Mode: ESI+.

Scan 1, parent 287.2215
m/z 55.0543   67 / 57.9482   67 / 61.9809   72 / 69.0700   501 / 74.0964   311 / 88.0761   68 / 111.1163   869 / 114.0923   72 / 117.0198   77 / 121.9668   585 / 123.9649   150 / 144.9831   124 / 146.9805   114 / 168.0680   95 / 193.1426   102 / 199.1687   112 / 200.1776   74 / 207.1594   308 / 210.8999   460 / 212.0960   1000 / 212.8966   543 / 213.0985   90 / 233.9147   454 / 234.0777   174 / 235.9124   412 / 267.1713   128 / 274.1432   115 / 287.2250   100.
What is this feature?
By mass alone: 111.1163 C8H15+, 74.0964 C4H12N+, 69.0700 C5H9+, 55.0543 C4H7+. No confident formula. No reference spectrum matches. Retention 26 s.

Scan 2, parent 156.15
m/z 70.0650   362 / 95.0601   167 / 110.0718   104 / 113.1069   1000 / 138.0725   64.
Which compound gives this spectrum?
By mass alone: 113.1069 C6H13N2+, 70.0650 C4H8N+. No confident formula. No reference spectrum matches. Retention 30 s.

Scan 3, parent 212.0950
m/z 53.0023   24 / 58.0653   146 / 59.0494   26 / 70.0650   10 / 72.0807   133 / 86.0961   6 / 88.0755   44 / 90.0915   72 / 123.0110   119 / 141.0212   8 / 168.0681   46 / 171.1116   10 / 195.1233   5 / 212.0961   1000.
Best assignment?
By mass alone: 90.0915 C4H12NO+, 88.0755 C4H10NO+, 72.0807 C4H10N+, 70.0650 C4H8N+, 59.0494 C3H7O+, 58.0653 C3H8N+. No confident formula. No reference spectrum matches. Retention 32 s.

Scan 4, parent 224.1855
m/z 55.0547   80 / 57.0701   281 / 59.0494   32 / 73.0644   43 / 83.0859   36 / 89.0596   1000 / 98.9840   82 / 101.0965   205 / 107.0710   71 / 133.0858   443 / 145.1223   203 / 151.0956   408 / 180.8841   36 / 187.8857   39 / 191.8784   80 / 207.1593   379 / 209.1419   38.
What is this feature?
No confident formula. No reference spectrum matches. Retention 33 s.

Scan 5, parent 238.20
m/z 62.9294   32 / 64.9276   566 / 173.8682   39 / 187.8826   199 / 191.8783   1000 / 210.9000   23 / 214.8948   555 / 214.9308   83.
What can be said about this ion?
Reads as inorganic or metal-containing ion. Retention 34 s.

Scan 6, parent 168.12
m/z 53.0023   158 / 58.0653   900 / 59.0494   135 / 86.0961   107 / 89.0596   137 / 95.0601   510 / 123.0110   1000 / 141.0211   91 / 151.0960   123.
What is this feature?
No confident formula. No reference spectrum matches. Retention 34 s.

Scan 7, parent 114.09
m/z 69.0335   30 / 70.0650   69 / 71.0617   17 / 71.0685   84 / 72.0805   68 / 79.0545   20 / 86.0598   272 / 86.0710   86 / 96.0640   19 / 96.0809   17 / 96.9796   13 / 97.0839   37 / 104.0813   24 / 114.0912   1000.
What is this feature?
By mass alone: 96.0809 C6H10N+, 86.0710 C3H8N3+, 86.0598 C4H8NO+, 72.0805 C4H10N+, 70.0650 C4H8N+, 69.0335 C4H5O+. No confident formula. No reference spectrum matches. Retention 35 s.

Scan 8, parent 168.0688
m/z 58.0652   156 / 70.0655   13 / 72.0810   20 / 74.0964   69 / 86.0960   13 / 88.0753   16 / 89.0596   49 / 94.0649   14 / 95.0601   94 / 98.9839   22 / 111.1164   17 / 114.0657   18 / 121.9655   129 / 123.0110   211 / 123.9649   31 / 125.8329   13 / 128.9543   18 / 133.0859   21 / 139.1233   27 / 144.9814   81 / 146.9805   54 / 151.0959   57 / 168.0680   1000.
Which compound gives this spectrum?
By mass alone: 89.0596 C4H9O2+, 88.0753 C4H10NO+, 86.0960 C5H12N+, 74.0964 C4H12N+, 72.0810 C4H10N+, 58.0652 C3H8N+. No confident formula. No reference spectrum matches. Retention 36 s.

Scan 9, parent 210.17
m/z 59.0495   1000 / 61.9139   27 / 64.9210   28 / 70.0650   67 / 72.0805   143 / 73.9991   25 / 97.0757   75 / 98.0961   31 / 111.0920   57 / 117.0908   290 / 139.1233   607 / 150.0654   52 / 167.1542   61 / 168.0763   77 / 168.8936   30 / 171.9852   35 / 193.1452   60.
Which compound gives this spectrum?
By mass alone: 167.1542 C10H19N2+, 139.1233 C8H15N2+, 111.0920 C6H11N2+, 97.0757 C5H9N2+. No confident formula. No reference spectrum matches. Retention 38 s.

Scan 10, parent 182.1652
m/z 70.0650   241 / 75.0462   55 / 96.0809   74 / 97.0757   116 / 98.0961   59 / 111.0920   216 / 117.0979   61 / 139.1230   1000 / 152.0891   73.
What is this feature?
By mass alone: 139.1230 C8H15N2+, 111.0920 C6H11N2+, 98.0961 C6H12N+, 97.0757 C5H9N2+, 96.0809 C6H10N+, 70.0650 C4H8N+. No confident formula. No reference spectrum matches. Retention 40 s.

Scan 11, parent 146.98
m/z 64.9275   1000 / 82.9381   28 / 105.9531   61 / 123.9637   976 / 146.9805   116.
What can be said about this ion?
Reads as inorganic or metal-containing ion. Retention 40 s.

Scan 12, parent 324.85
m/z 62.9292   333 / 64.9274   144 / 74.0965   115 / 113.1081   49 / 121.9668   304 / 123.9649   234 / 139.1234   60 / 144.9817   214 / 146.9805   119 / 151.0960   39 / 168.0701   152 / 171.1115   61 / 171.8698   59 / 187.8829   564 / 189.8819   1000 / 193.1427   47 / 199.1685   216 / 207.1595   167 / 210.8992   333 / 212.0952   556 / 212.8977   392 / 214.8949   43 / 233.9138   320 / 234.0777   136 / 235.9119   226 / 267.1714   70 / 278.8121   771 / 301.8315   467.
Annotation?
Reads as inorganic or metal-containing ion. Retention 41 s.

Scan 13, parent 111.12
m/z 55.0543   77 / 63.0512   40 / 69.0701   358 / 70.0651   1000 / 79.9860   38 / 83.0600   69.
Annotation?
No confident formula. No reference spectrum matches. Retention 42 s.

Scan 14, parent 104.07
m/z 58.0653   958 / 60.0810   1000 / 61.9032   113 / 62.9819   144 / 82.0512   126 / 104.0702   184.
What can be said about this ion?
By mass alone: 60.0810 C3H10N+, 58.0653 C3H8N+. No confident formula. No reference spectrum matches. Retention 43 s.

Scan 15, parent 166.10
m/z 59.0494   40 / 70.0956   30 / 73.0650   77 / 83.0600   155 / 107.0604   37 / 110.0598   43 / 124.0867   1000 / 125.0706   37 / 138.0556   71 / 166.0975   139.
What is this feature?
By mass alone: 73.0650 C4H9O+. No confident formula. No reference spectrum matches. Retention 43 s.

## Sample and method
Mass spectrometer: Q Exactive
Study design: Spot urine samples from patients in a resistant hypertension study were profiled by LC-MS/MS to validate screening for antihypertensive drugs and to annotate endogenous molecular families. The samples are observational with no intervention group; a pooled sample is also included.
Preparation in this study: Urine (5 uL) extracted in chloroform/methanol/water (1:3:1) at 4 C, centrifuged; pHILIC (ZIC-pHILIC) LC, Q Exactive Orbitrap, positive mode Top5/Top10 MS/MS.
Run type: pooled QC
Method: pHILIC, Q Exactive, positive mode MS/MS
Title: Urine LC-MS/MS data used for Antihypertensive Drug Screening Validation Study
